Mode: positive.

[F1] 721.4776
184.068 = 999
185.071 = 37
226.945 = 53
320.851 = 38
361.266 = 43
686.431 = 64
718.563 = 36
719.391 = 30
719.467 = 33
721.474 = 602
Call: Ion formula probably C39H71NaO8P+. This ion alone may not settle the call. Observed at 8.9 min.

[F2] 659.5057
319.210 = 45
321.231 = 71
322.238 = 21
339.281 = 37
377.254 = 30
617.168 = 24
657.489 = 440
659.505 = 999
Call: Ion formula probably C39H70NaO6+. What was isolated is the M+2 isotope of that ion. Observed at 10.6 min.

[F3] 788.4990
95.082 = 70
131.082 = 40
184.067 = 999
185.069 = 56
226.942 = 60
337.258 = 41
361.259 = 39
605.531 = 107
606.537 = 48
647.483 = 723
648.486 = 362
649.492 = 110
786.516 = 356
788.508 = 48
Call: Ion formula probably C41H75NO11P+. Observed at 9.7 min.

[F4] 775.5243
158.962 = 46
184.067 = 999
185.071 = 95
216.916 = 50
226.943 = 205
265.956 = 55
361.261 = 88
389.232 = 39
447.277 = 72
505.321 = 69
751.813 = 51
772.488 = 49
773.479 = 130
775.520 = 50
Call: Ion formula probably C45H76O8P+. This ion alone may not settle the call. Much of the strong signal is not assigned to this ion. Observed at 9.6 min.

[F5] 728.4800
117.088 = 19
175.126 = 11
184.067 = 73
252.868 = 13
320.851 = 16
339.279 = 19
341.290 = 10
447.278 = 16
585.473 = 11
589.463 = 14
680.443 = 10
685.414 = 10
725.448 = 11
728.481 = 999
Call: Ion formula probably C39H71NO9P+. This scan alone may not settle the call. Observed at 9.2 min.

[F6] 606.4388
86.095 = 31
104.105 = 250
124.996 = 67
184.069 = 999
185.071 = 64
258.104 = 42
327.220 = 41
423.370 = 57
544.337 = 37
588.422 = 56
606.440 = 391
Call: The ion is C32H65NO7P+. This scan alone may not settle the call. Much of the strong signal is not assigned to this ion. Observed at 8.5 min.

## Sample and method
Species: Mus musculus
Acquired on: impact
Preparation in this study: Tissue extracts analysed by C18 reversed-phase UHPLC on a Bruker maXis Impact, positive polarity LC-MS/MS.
Sample: treatment: Candida colonization; material: cervix; method: C18 RP-UHPLC positive maXis Impact
Accession: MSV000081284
